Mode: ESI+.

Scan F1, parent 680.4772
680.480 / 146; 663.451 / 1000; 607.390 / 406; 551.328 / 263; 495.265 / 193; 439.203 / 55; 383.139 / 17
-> Tentatively Tris(2,4-di-tert-butylphenyl)phosphate, CC(C)(C)c1ccc(OP(=O)(Oc2ccc(C(C)(C)C)cc2C(C)(C)C)Oc2ccc(C(C)(C)C)cc2C(C)(C)C)c(C(C)(C)C)c1 (C42H63O4P, [M+NH4]+). Confidence 0.61. tR 458 s.
Assigned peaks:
- 680.480: C42H67NO4P+ precursor
- 663.451: C42H64O4P+ (NH3 lost)
- 607.390: C38H56O4P+ (C4H11N lost)
- 551.328: C34H48O4P+
- 495.265: C30H40O4P+
- 439.203: C26H32O4P+
Chance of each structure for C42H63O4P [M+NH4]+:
- Tris(2,4-di-tert-butylphenyl)phosphate, CC(C)(C)c1ccc(OP(=O)(Oc2ccc(C(C)(C)C)cc2C(C)(C)C)Oc2ccc(C(C)(C)C)cc2C(C)(C)C)c(C(C)(C)C)c1, p=0.61
- tris(3,5-ditert-butylphenyl) phosphate, CC(C)(C)c1cc(OP(=O)(Oc2cc(C(C)(C)C)cc(C(C)(C)C)c2)Oc2cc(C(C)(C)C)cc(C(C)(C)C)c2)cc(C(C)(C)C)c1, p=0.04
- none of these, p=0.35

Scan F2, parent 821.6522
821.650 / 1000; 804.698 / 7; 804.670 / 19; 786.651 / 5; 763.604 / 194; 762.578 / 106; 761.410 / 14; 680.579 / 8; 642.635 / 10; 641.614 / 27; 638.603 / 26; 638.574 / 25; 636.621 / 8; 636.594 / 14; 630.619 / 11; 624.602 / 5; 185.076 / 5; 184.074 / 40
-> Likely the lipid SM 41:2;O2 (C46H91N2O6P, [M+Na]+). Confidence 0.85. tR 459 s.
Assigned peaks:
- 821.650: C46H91N2NaO6P+ precursor
- 763.604: C43H85N2NaO5P+ (C3H6O lost)
- 762.578: C43H82NNaO6P+ (C3H9N lost)

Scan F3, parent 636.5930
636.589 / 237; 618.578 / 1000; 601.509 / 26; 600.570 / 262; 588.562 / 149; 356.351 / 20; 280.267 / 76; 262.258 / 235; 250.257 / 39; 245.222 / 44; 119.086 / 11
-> Reads as inorganic or metal-containing ion. Confidence 0.80. tR 445 s.

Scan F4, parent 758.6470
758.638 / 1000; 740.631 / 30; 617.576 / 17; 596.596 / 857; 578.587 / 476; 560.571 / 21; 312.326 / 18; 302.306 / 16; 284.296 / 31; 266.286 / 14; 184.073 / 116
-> Losses from the precursor: C6H10O5 to 596.596, C6H12O6 to 578.587. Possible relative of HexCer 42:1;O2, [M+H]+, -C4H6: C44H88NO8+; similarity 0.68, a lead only. tR 458 s.

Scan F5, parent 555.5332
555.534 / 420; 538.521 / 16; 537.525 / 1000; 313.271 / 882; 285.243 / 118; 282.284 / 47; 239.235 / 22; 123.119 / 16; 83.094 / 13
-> Tentative composition C35H71O4+. This ion alone may not settle the call. Confidence 0.67. tR 450 s.
Assigned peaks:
- 555.534: C35H71O4+ precursor
- 537.525: C35H69O3+ (H2O lost)
- 285.243: C17H33O3+

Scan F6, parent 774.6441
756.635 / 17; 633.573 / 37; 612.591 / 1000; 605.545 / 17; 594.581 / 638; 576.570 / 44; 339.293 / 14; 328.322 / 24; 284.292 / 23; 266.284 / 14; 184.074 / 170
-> Likely the lipid HexCer 38:0;O3 (C44H87NO9, [M+H]+). Confidence 0.74. tR 448 s.
Assigned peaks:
- 612.591: C38H78NO4+
- 594.581: C38H76NO3+
- 576.570: C38H74NO2+
- 184.074: C9H12O4+•

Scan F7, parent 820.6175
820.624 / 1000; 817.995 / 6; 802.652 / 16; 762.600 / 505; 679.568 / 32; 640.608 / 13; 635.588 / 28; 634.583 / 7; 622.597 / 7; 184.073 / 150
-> Tentative composition C48H87NO7P+. A better scan would help confirm this. tR 441 s.

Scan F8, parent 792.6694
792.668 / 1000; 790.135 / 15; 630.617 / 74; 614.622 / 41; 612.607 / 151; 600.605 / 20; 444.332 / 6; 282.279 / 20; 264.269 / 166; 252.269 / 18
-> Tentatively the lipid HexCer 42:2;O2 (C48H91NO8, [M+H-H2O]+). Confidence 0.60. tR 473 s.
Assigned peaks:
- 792.668: C48H90NO7+ precursor
- 630.617: C42H80NO2+
- 614.622: C42H80NO+
- 612.607: C42H78NO+
- 600.605: C41H78NO+
- 282.279: C18H36NO+
- 264.269: C18H34N+
- 252.269: C17H34N+

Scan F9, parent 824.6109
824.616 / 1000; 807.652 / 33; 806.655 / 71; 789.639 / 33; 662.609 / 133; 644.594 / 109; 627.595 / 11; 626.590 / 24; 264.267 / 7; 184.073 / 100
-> Tentative composition C47H87NO8P+. Confidence 0.87. tR 431 s.
Assigned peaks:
- 824.616: C47H87NO8P+ precursor
- 662.609: C42H80NO4+
- 626.590: C42H76NO2+
- 264.267: C18H34N+
- 184.073: C5H15NO4P+

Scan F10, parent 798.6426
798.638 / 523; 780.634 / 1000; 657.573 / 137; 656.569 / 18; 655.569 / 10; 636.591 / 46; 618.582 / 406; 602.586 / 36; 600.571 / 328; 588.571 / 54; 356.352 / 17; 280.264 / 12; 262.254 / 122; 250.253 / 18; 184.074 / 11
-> Losses from the precursor: H2O to 780.634, C6H12O6 to 618.582. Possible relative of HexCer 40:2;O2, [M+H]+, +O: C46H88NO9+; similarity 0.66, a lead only. tR 444 s.

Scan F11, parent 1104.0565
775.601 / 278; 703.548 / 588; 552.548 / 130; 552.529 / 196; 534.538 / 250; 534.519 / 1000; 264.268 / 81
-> Tentative composition C70H139N2O6+. A better scan would help confirm this. Much of the strong signal is not assigned to this ion. tR 434 s.

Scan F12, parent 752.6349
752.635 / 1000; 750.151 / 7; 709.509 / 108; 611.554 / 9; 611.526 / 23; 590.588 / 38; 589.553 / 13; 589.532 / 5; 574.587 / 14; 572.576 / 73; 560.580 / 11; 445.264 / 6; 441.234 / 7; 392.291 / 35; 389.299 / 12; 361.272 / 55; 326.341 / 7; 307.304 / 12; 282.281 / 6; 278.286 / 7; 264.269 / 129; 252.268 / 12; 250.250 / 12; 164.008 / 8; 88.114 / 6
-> Tentative composition C45H86NO7+. This ion alone may not settle the call. Confidence 0.68. tR 460 s.
Assigned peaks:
- 752.635: C45H86NO7+ precursor
- 611.526: C37H71O6+
- 590.588: C39H76NO2+
- 589.553: C39H73O3+
- 572.576: C39H74NO+
- 560.580: C38H74NO+
- 392.291: C24H40O4+•
- 361.272: C23H37O3+
- 326.341: C21H44NO+
- 264.269: C18H34N+
- 252.268: C17H34N+

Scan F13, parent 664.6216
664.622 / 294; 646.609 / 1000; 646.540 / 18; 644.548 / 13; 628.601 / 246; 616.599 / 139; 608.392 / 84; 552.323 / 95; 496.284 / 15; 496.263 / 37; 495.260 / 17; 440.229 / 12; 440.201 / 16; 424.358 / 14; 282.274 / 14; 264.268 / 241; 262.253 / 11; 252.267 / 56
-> Tentatively the lipid Cer 42:2;O3 (C42H81NO4, [M+H]+). Confidence 0.63. tR 468 s.
Assigned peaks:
- 664.622: C42H82NO4+ precursor
- 646.609: C42H80NO3+ (H2O lost)
- 628.601: C42H78NO2+ (2 H2O lost)
- 616.599: C41H78NO2+ (CH4O2 lost)
- 264.268: C18H34N+
- 252.267: C17H34N+

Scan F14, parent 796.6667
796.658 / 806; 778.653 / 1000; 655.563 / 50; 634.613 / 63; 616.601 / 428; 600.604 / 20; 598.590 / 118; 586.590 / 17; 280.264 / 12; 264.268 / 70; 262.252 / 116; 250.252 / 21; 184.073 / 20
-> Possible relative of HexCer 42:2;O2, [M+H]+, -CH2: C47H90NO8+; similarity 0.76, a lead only. tR 465 s.

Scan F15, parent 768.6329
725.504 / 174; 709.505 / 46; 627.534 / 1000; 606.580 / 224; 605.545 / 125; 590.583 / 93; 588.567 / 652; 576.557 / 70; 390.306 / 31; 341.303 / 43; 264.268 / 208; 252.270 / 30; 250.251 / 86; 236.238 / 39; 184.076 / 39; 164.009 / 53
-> Composition C45H86NO8+; not identified further. A better scan would help confirm this. tR 453 s.

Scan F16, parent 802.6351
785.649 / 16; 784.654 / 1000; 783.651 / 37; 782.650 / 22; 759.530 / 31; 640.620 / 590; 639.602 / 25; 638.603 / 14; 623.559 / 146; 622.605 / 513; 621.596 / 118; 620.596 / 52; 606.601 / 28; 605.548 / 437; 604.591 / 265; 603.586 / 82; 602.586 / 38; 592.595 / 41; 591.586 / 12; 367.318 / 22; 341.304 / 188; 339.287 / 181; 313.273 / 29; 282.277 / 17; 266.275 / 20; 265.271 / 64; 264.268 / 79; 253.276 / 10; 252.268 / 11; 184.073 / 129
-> Tentative composition C45H89NO8P+. Confidence 0.54. tR 461 s.
Assigned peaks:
- 640.620: C40H82NO4+
- 623.559: C39H75O5+
- 621.596: C44H77O+
- 620.596: C40H78NO3+
- 605.548: C39H73O4+
- 341.304: C21H41O3+
- 264.268: C18H34N+
- 184.073: C5H15NO4P+

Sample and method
Organism: Mus musculus
Study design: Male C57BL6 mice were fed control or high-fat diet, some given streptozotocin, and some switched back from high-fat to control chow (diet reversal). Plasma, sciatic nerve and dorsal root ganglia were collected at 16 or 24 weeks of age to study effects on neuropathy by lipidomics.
Material: sciatic nerve
Treatment: high-fat diet, diet reversed to control
Strain: C57BL/6
Time: 24 weeks of age
Project: Metabolomics Workbench ST000676 - GNPS - Effect of high fat diet and streptozotocin treatment on neuropathy
Repository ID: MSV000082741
